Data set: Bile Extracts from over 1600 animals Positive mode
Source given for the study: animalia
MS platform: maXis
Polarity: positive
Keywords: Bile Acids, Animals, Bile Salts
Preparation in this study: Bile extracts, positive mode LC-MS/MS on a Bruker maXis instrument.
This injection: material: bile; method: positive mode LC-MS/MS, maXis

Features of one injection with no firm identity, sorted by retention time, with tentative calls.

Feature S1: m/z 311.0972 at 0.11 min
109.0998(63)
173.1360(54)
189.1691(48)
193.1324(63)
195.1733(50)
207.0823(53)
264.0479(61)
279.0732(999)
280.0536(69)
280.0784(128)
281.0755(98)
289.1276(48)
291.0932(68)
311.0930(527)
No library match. Ranked ion formulas (unconfirmed): C15H20ClN2OS+ (score 0.11, explains 72%).

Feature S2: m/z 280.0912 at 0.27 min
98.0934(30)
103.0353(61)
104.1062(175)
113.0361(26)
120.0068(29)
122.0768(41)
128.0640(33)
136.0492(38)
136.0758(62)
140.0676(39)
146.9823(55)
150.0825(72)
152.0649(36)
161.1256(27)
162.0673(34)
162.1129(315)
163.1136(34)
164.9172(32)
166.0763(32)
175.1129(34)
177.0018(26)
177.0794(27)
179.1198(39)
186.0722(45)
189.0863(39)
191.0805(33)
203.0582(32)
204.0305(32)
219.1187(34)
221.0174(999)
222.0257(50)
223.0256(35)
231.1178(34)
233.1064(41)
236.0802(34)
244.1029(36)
[M+Na]+ of C8H20NO6P; best candidate, uncertain: Glycero-3-phosphocholine, C[N+](C)(C)CCOP(=O)([O-])OCC(O)CO. Class: Glycerophospholipids.
Assigned peaks: 104.1062 = C5H14NO+; 136.0758 = C8H10NO+; 146.9823 = C2H5NaO4P+; 162.1129 = C7H16NO3+; 221.0174 = C5H11NaO6P+
Candidates for C8H20NO6P [M+Na]+, with the chance of each: Glycero-3-phosphocholine, C[N+](C)(C)CCOP(=O)([O-])OCC(O)CO 0.58; beta-glycerylphosphocholine, C[N+](C)(C)CCOP(=O)([O-])OC(CO)CO 0.13; something else 0.29

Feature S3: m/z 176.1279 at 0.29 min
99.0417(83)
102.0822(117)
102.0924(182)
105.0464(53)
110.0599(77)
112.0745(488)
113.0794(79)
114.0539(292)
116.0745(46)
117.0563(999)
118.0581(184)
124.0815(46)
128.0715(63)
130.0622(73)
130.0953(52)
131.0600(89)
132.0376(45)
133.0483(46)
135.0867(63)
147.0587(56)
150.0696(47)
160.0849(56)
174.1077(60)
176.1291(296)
Ion C8H18NO3+, likely [M+H]+ of C8H17NO3; structure open. Much of the strong signal is not assigned to this ion.

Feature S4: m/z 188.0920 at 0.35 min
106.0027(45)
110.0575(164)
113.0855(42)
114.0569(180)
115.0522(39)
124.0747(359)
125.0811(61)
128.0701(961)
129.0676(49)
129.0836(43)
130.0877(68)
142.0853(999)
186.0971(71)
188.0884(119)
Best ion formula, uncertain: C8H14NO4+. Another ion of the same compound would help confirm this.
Assigned peaks: 124.0747 = C7H10NO+; 128.0701 = C6H10NO2+; 142.0853 = C7H12NO2+

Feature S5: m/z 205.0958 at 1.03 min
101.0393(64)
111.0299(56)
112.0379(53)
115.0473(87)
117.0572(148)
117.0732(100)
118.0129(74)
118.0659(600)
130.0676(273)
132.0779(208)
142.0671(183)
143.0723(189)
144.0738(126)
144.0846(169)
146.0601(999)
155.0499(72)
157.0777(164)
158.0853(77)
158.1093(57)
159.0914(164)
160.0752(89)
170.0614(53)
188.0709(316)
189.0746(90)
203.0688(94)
[M+H]+ of C11H12N2O2; best candidate, uncertain: Tryptophan, NC(Cc1c[nH]c2ccccc12)C(=O)O. Class: Indoles and derivatives. A better scan would help confirm this.
Assigned peaks: 101.0393 = C8H5+; 112.0379 = C5H6NO2+; 118.0659 = C8H8N+; 146.0601 = C9H8NO+; 159.0914 = C10H11N2+; 160.0752 = C10H10NO+; 188.0709 = C11H10NO2+
Candidates for C11H12N2O2 [M+H]+, with the chance of each: Tryptophan, NC(Cc1c[nH]c2ccccc12)C(=O)O 0.67; something else 0.33

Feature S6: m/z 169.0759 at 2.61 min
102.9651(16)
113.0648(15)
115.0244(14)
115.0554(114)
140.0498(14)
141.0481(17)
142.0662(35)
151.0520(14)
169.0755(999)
Ion formula C11H9N2+; adduct and structure open. A better scan would help confirm this.

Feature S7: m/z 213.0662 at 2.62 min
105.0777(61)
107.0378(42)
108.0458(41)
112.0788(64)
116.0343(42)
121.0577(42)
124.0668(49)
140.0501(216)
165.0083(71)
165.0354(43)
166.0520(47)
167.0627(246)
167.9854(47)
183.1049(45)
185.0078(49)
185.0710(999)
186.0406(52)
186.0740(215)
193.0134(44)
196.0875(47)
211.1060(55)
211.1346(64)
Ion C12H9N2O2+, likely [M+H]+ of C12H8N2O2; structure open. A better scan would help confirm this.
Assigned peaks: 140.0501 = C10H6N+; 185.0710 = C11H9N2O+
Candidates for C12H8N2O2 [M+H]+, with the chance of each: 9H-beta-carboline-3-carboxylic acid, O=C(O)c1cc2c3ccccc3nc-2c[nH]1 0.11; 9H-pyrido[3,4-b]indole-3-carboxylic acid, O=C(O)c1cc2c(cn1)[nH]c1ccccc12 0.04; something else 0.85

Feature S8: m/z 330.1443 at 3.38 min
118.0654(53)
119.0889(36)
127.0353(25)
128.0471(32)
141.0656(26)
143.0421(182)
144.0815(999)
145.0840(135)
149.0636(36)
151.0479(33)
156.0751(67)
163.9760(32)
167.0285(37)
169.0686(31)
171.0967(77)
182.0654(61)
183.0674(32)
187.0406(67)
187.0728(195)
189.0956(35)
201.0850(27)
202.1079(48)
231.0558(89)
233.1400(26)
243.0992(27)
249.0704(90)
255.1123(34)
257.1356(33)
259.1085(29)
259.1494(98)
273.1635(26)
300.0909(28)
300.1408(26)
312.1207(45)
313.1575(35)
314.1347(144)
Best ion formula, uncertain: C17H20N3O4+.
Assigned peaks: 118.0654 = C8H8N+; 144.0815 = C10H10N+; 156.0751 = C6H10N3O2+; 202.1079 = C9H16NO4+

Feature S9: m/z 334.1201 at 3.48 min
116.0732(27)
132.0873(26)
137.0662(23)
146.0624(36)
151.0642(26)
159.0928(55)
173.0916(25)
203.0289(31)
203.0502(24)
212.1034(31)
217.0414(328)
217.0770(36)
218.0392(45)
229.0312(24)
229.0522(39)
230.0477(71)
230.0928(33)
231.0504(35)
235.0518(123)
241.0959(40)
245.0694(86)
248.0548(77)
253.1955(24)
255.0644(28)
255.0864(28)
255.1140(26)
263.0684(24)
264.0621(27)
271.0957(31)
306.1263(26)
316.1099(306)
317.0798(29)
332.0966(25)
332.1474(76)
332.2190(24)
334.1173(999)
Best ion formula, uncertain: C16H17FN3O4+.
Assigned peaks: 159.0928 = C7H12FN2O+; 173.0916 = C7H13N2O3+; 217.0414 = C11H6FN2O2+; 235.0518 = C11H8FN2O3+; 255.0644 = C15H11O4+; 306.1263 = C15H17FN3O3+; 316.1099 = C16H15FN3O3+; 334.1173 = C16H17FN3O4+ precursor
Candidates for C16H16FN3O4 [M+H]+, with the chance of each: CCn1cc(C(=O)O)c(=O)c2cc(F)c(N3CCNC(=O)C3)cc21 0.12; O=CNCCNc1cc2c(cc1F)c(=O)c(C(=O)O)cn2C1CC1 (in silico) 0.12; something else 0.76

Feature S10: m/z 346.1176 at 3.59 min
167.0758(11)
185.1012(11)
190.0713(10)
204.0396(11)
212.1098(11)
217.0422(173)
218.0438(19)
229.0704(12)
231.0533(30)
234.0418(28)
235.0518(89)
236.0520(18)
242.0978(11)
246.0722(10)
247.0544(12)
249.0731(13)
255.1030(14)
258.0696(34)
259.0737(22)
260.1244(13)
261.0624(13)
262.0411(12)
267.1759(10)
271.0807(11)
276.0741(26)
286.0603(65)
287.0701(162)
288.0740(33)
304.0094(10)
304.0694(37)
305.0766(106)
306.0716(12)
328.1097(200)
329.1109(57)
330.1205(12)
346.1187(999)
[M+H]+ of C17H16FN3O4; best candidate, uncertain: 3-oxociprofloxacin, O=C1CN(c2cc3c(cc2F)c(=O)c(C(=O)O)cn3C2CC2)CCN1. Class: Quinolines and derivatives.
Assigned peaks: 235.0518 = C11H8FN2O3+; 236.0520 = C15H7FNO+; 242.0978 = C15H13FNO+; 276.0741 = C16H10N3O2+; 286.0603 = C14H9FN3O3+; 287.0701 = C16H12FO4+; 304.0694 = C14H11FN3O4+; 328.1097 = C17H15FN3O3+; 346.1187 = C17H17FN3O4+ precursor
Candidates for C17H16FN3O4 [M+H]+, with the chance of each: 3-oxociprofloxacin, O=C1CN(c2cc3c(cc2F)c(=O)c(C(=O)O)cn3C2CC2)CCN1 0.68; something else 0.32

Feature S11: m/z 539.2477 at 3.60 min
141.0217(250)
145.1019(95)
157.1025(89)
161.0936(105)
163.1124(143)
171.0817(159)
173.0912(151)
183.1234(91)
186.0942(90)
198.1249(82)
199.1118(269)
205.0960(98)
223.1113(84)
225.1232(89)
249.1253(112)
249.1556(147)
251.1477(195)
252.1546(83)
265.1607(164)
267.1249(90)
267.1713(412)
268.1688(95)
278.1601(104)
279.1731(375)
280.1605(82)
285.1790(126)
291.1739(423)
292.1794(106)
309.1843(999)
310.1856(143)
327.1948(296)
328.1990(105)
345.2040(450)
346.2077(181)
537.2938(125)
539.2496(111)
Best ion formula, uncertain: C27H39O11+.
Assigned peaks: 145.1019 = C11H13+; 163.1124 = C11H15O+; 199.1118 = C14H15O+; 223.1113 = C16H15O+; 249.1253 = C18H17O+; 251.1477 = C11H23O6+; 267.1713 = C19H23O+; 279.1731 = C20H23O+; 291.1739 = C21H23O+; 309.1843 = C21H25O2+; 327.1948 = C21H27O3+; 345.2040 = C21H29O4+; 539.2496 = C27H39O11+ precursor
Candidates for C27H38O11 [M+H]+, with the chance of each: CC12CCC(=O)C=C1CCC1C2C(O)CC2(C)C1CCC2(O)C(=O)COC(=O)C(O)C(O)C(O)C(O)C=O 0.15; something else 0.85

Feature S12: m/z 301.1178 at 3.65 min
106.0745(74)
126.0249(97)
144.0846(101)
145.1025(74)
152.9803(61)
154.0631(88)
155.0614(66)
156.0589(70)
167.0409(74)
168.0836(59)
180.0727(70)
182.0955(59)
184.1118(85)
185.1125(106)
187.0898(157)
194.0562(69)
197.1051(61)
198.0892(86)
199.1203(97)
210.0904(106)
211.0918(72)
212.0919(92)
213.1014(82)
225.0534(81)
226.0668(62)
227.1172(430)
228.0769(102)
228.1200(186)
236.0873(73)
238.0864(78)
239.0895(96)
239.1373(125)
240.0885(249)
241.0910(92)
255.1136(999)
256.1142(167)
Ion C16H17N2O4+, likely [M+H]+ of C16H16N2O4; structure open.
Assigned peaks: 155.0614 = C10H7N2+; 182.0955 = C13H12N+; 184.1118 = C13H14N+; 197.1051 = C13H13N2+; 198.0892 = C13H12NO+; 210.0904 = C14H12NO+; 212.0919 = C10H14NO4+; 213.1014 = C13H13N2O+; 225.0534 = C14H9O3+; 227.1172 = C14H15N2O+; 238.0864 = C15H12NO2+; 255.1136 = C15H15N2O2+

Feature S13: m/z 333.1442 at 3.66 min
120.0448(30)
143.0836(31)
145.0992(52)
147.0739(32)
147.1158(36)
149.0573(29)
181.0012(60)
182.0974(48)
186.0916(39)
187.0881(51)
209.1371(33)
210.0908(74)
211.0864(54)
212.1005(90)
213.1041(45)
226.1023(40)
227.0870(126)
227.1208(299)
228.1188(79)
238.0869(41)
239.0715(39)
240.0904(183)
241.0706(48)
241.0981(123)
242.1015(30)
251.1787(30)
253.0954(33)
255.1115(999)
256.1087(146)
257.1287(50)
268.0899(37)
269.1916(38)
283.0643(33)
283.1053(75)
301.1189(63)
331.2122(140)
Ion C17H21N2O5+, likely [M+H]+ of C17H20N2O5; structure open.
Assigned peaks: 182.0974 = C13H12N+; 210.0908 = C14H12NO+; 211.0864 = C13H11N2O+; 238.0869 = C15H12NO2+; 241.0981 = C14H13N2O2+; 255.1115 = C15H15N2O2+; 257.1287 = C15H17N2O2+; 283.1053 = C16H15N2O3+; 301.1189 = C16H17N2O4+

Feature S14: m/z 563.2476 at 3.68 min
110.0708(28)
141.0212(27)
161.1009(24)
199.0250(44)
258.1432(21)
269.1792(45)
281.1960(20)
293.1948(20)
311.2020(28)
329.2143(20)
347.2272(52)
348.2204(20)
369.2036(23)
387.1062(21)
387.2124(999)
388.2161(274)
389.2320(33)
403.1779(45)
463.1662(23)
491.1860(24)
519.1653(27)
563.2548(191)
Ion C27H40NaO11+, likely [M+Na]+ of C27H40O11; structure open.
Assigned peaks: 199.0250 = C8H7O6+; 387.2124 = C21H32NaO5+
Candidates for C27H40O11 [M+Na]+, with the chance of each: CC12CCC(OC3OC(C(=O)O)C(O)C(O)C3O)CC1CCC1C2C(=O)CC2(C)C1CCC2(O)C(=O)CO 0.13; something else 0.87

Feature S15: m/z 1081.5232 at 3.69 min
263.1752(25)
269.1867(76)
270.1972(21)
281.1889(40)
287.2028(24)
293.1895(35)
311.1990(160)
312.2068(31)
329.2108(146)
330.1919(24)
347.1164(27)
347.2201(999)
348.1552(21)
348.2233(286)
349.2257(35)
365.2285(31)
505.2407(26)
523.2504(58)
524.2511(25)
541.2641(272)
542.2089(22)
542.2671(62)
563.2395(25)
Ion C54H81O22+, likely [2M+H]+ of C27H40O11; structure open. Class: Steroids and steroid derivatives. Another ion of the same compound would help confirm this.
Assigned peaks: 311.1990 = C21H27O2+; 329.2108 = C21H29O3+; 347.2201 = C21H31O4+
